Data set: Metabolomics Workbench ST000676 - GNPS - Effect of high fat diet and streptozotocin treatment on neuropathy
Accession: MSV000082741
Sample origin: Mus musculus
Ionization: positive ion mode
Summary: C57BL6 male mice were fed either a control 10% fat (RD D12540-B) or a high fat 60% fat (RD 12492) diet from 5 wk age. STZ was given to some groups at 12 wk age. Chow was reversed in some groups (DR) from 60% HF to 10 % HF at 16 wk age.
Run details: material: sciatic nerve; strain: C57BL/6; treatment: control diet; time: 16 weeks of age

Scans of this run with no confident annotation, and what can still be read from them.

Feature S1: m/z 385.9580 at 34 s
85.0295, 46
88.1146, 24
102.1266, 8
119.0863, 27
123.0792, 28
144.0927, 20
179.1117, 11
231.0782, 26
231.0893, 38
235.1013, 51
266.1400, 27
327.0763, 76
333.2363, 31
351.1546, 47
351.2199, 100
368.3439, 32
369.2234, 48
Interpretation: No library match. No confident formula. By mass alone: 119.0863 C9H11+, 102.1266 C6H16N+.

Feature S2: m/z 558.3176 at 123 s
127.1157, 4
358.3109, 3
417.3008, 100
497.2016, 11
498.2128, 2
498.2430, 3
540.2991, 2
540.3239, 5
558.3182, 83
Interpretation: The ion is C28H49NO8P+. Class: Glycerophospholipids. This scan alone may not settle the call. Estimated probability 0.95.
Fragment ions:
558.3182 C28H49NO8P+ (precursor)
417.3008 C26H41O4+

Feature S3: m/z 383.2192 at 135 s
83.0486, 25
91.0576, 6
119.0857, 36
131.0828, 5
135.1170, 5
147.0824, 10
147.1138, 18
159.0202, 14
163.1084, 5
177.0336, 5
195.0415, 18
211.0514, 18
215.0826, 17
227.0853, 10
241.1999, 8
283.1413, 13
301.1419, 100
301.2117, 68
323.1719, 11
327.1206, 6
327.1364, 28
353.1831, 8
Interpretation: Ion formula probably C22H32NaO4+. This ion alone may not settle the call. Estimated probability 0.58.
Fragment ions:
301.2117 C18H30NaO2+ loss of C4H2O2
195.0415 C11H8NaO2+
163.1084 C9H16NaO+
135.1170 C10H15+
119.0857 C9H11+
83.0486 C5H7O+

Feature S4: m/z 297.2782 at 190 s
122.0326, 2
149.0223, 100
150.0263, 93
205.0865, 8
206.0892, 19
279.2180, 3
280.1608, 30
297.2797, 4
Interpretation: Ion formula probably C19H37O2+. This ion alone may not settle the call. Much of the strong signal is not assigned to this ion.

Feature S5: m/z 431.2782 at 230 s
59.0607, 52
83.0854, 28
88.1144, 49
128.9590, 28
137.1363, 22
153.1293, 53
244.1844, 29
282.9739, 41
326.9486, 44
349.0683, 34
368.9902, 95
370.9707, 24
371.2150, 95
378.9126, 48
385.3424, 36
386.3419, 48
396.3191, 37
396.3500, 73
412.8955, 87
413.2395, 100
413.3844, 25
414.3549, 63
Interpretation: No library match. No confident formula. By mass alone: 83.0854 C6H11+, 59.0607 C2H7N2+.

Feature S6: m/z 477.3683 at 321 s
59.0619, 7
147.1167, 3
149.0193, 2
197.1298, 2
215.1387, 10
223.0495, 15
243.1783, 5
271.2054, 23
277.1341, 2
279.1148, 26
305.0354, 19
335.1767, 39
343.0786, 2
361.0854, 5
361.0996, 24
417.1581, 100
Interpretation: The ion is C28H49N2O4+. This ion alone may not settle the call. Much of the strong signal is not assigned to this ion.

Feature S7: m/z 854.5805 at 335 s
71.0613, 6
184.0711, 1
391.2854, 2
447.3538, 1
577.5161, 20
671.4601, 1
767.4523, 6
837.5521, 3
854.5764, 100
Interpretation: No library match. No confident formula. Precursor loses NH3 to 837.5521. By mass alone: 71.0613 C3H7N2+.

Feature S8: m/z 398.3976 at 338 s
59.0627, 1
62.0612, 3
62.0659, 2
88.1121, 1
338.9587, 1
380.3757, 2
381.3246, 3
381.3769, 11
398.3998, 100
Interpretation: Ion formula probably C25H52NO2+.

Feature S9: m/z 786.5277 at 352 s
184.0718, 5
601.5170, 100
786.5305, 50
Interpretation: Ion formula probably C42H77NO10P+. Class: Glycerophospholipids. Estimated probability 0.68.
Fragment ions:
786.5305 C42H77NO10P+ (precursor)
601.5170 C39H69O4+

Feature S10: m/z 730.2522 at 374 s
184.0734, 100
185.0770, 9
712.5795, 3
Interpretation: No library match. Ranked ion formulas (unconfirmed): C30H45NNaO18+, score 0.15.

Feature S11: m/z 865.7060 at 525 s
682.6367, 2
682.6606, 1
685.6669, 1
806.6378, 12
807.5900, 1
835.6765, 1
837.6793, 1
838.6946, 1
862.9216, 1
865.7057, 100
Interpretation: Tentatively the lipid SM 44:1;O2 (C49H99N2O6P, [M+Na]+). This ion alone may not settle the call. Estimated probability 0.60.
Fragment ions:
865.7057 C49H99N2NaO6P+ (precursor)
837.6793 C47H95N2NaO6P+ loss of C2H4
806.6378 C46H90NNaO6P+ loss of C3H9N

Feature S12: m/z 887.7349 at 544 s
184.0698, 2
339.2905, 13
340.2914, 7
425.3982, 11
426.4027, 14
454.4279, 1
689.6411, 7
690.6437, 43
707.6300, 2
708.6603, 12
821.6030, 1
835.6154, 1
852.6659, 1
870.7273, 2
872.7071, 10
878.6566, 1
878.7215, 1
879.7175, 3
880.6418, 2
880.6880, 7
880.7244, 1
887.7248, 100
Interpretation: Ion formula probably C55H99O8+. This ion alone may not settle the call.

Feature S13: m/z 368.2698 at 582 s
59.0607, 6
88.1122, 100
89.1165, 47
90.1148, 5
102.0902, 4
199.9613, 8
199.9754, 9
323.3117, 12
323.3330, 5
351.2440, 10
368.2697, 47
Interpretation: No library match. No confident formula. By mass alone: 88.1122 C5H14N+, 59.0607 C2H7N2+.

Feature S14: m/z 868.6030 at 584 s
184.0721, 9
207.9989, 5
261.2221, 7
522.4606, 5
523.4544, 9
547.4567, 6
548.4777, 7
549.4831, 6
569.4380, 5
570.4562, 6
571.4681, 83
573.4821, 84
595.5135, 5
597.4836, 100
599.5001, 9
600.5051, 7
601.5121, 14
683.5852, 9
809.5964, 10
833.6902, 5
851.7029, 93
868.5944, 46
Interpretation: Likely the lipid PS 40:1 (C46H88NO10P, [M+Na]+). This ion alone may not settle the call. Estimated probability 0.72.
Fragment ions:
868.5944 C46H88NNaO10P+ (precursor)
600.5051 C33H72NNaO4P+
549.4831 C33H66NaO4+
547.4567 C31H63O7+
261.2221 C18H29O+

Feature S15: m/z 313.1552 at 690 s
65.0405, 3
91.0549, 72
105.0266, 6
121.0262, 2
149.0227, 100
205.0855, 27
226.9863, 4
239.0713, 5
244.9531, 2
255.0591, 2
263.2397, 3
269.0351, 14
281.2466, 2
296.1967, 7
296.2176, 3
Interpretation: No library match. Ranked ion formulas (unconfirmed): C18H21N2O3+, score 0.31. By mass alone: 91.0549 C7H7+.

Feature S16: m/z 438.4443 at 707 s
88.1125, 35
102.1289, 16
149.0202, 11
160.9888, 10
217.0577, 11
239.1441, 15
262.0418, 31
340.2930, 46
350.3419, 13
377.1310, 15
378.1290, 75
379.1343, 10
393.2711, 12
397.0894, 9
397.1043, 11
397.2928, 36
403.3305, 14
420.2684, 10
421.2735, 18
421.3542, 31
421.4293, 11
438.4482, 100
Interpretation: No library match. No confident formula. By mass alone: 88.1125 C5H14N+.
